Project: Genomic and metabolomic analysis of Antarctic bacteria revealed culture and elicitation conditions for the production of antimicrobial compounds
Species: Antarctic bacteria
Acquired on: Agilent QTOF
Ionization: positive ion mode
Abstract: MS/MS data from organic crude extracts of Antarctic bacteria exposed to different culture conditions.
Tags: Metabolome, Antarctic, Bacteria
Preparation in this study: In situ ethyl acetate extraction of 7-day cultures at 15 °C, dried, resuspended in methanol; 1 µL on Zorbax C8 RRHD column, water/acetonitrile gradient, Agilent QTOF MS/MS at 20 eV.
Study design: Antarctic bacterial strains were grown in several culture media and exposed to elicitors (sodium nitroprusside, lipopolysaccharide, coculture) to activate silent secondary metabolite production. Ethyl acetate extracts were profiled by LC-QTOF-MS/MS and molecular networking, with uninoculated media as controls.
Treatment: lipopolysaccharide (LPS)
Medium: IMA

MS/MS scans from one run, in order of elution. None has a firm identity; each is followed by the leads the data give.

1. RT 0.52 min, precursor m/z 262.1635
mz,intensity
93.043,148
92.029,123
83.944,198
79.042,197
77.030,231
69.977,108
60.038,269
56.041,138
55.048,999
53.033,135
Ion formula probably C12H24NO5+. This ion alone may not settle the call. Much of the strong signal is not assigned to this ion.

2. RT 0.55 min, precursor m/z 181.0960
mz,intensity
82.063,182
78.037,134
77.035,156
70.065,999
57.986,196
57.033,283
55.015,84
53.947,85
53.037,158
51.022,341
Ion formula probably C9H13N2O2+.
Fragment ions: 51.022 C4H3+ | 53.037 C4H5+ | 57.033 C3H5O+ | 70.065 C4H8N+

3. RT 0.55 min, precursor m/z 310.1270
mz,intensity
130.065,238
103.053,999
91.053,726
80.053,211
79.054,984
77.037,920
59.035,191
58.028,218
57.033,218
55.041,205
Ion formula probably C15H20NO6+.
Fragment ions: 57.033 C3H5O+ | 58.028 C2H4NO+ | 77.037 C6H5+ | 79.054 C6H7+ | 91.053 C7H7+ | 103.053 C8H7+ | 130.065 C9H8N+

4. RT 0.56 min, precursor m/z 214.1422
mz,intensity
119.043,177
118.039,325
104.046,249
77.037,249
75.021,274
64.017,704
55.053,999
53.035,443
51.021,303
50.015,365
Low-mass fragments fit 55.053 C4H7+.

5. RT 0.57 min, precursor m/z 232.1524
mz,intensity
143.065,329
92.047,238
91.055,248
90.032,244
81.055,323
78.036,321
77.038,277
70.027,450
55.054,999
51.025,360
Low-mass fragments fit 70.027 C3H4NO+, 55.054 C4H7+.

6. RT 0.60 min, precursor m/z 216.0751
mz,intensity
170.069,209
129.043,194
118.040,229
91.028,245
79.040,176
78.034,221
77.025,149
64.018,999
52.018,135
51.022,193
Ion formula probably C11H10N3O2+. This scan alone may not settle the call.
Fragment ions: 51.022 C4H3+ | 52.018 C3H2N+ | 64.018 C4H2N+ | 78.034 C5H4N+ | 91.028 C5H3N2+ | 118.040 C6H4N3+ loss of C5H6O2 | 129.043 C8H5N2+ loss of C3H5NO2

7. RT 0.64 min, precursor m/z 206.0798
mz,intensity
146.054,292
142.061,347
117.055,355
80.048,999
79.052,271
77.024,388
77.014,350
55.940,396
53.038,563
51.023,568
C11H12NO3+; most likely C11H11NO3 as [M+H]+. No structure assigned. This scan alone may not settle the call.
Fragment ions: 51.023 C4H3+ | 53.038 C4H5+ | 77.024 C2H5O3+ | 80.048 C5H6N+ | 117.055 C5H9O3+ loss of C6H3N

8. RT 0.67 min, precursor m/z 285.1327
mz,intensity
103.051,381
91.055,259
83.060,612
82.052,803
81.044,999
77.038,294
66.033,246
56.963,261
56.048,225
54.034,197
Low-mass fragments fit 83.060 C4H7N2+, 56.048 C3H6N+, 54.034 C3H4N+. Ranked ion formulas (unconfirmed): C15H17N4O2+ 0.30.

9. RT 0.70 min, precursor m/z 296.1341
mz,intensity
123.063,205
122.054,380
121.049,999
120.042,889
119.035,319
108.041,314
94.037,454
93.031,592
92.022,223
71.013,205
Likely N6,N6-Dimethyladenosine, CN(C)c1ncnc2c1ncn2C1OC(CO)C(O)C1O (C12H17N5O4, [M+H]+).
Fragment ions: 71.013 C3H3O2+
Structure candidates for C12H17N5O4 [M+H]+, most likely first: 74% N6,N6-Dimethyladenosine, CN(C)c1ncnc2c1ncn2C1OC(CO)C(O)C1O | 26% none of these

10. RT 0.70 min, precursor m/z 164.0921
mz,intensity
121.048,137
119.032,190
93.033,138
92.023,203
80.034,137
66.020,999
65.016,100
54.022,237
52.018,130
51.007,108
[M+H]+ of C7H9N5; a weak lead is 6-dimethylaminopurine, CN(C)c1ncnc2nc[nH]c12 or something close to it.
Fragment ions: 52.018 C3H2N+ | 92.023 C4H2N3+ loss of C3H8N2
Structure candidates, most likely first: 42% 6-dimethylaminopurine, CN(C)c1ncnc2nc[nH]c12 as [M+H]+ | 3% 3,9-dimethyladenine, Cn1cnc2c(N)nc[n+](C)c21 as [M]+ | 55% none of these

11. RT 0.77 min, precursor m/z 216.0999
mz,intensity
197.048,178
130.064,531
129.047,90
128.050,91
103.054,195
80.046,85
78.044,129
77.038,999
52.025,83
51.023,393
Ion formula probably C13H14NO2+.
Fragment ions: 51.023 C4H3+ | 77.038 C6H5+ | 103.054 C8H7+ | 128.050 C9H6N+ loss of C4H8O2 | 130.064 C9H8N+ loss of C4H6O2

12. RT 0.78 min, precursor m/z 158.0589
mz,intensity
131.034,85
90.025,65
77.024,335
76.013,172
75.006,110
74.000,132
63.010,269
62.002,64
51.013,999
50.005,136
Ion formula probably C10H8NO+. This scan alone may not settle the call. Much of the strong signal is not assigned to this ion.

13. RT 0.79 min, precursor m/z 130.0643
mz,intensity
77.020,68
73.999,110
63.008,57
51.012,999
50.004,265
Ion formula probably C9H8N+. May be an in-source fragment. Much of the strong signal is not assigned to this ion.

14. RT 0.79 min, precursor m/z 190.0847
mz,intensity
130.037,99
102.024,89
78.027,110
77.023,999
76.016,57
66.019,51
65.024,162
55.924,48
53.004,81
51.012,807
Ion formula C11H12NO2+; adduct and structure open. This scan alone may not settle the call. Much of the strong signal is not assigned to this ion.

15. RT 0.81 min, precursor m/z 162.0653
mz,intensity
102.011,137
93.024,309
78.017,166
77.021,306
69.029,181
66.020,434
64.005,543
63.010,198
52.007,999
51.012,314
C8H8N3O+; most likely C8H7N3O as [M+H]+. No structure assigned. This scan alone may not settle the call.
Structure candidates for C8H7N3O [M+H]+, most likely first: 13% 1-([1,2,4]triazolo[1,5-a]pyridin-2-yl)ethanone, CC(=O)c1nc2ccccn2n1 | 87% none of these
